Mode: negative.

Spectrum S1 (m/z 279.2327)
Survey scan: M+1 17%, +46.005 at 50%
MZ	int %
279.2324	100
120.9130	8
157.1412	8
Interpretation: Ion formula probably C18H31O2-. A better scan would help confirm this. Observed at 9.6 min. Energy setting: 30.

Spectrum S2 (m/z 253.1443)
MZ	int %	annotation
209.1544	100	C13H21O2-
137.1102	12
226.1104	12
Interpretation: Ion C14H21O4-, likely [M-H]- of C14H22O4; structure open. Confidence 0.88. The spectrum may be mixed. Observed at 9.6 min. Energy setting: 30.
Chance of each structure for C14H22O4 [M-H]-: 26% C=C1C(=O)OC(CCCCCCCC)C1C(=O)O | 4% 4-methyl-2-octyl-5-oxo-2H-furan-3-carboxylic acid, CCCCCCCCC1OC(=O)C(C)=C1C(=O)O | 70% not listed

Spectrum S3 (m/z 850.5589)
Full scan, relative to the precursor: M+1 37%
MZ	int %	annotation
301.2172	100	C20H29O2-
267.2328	84	C17H31O2-
281.2491	49	C18H33O2-
303.2342	49
302.2210	49
791.5460	37	C45H78NO8P-•
282.2533	30
778.5436	29
131.1232	15
168.0421	14	C4H11NO4P-
420.0283	13
200.2047	13
Interpretation: Ion C47H81NO10P-, likely [M+CH3COO]- of C45H78NO8P; structure open. Likely class: Glycerophospholipids. Confidence 0.73. Observed at 9.6 min. Energy setting: 30.

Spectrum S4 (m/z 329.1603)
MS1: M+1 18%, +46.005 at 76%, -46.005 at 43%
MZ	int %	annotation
59.0137	100	C2H3O2-
329.1627	44	precursor
87.0087	30	C3H3O3-
239.1994	21
129.8580	19
60.0216	19
Interpretation: Ion formula probably C16H25O7-. Confidence 0.87. Observed at 9.6 min. Energy setting: 30.

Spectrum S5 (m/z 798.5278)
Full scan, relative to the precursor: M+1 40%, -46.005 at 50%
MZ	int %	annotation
279.2327	100	C18H31O2-
281.2487	43	C18H33O2-
798.5294	19	precursor
279.2686	7	C19H35O-
280.2373	5
124.8355	5
Interpretation: Ion formula probably C43H77NO10P-. Confidence 0.71. Observed at 9.6 min. Energy setting: 30.

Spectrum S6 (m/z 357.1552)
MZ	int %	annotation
59.0138	100	C2H3O2-
87.0087	48	C3H3O3-
113.0604	32	C6H9O2-
201.8928	29
63.9724	28
Interpretation: Ion formula probably C17H25O8-. Confidence 0.77. The spectrum may be mixed. Observed at 9.6 min. Energy setting: 30.

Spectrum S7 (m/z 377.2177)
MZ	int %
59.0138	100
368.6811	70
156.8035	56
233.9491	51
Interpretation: Ion formula probably C18H33O8-. Some main peaks are unassigned, so the spectrum may be mixed. The spectrum may be mixed. Observed at 9.6 min. Energy setting: 30.

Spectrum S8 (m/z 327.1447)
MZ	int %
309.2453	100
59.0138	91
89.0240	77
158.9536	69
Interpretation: Ion formula probably C16H23O7-. The spectrum may be mixed. Observed at 9.6 min. Energy setting: 30.

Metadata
Sample origin: Caenorhabditis elegans
Mass spectrometer: Thermo Orbitrap ID-X Tribrid
Study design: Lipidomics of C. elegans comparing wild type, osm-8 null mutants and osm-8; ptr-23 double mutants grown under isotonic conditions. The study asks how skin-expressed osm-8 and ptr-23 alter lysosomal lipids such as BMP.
Medium: NGM plates with OP50, 51 mM NaCl
Method: negative mode lipidomics, C18
Time: day 1 adult
Material: whole worms (day 1 adults)
Genotype: wild type
Project: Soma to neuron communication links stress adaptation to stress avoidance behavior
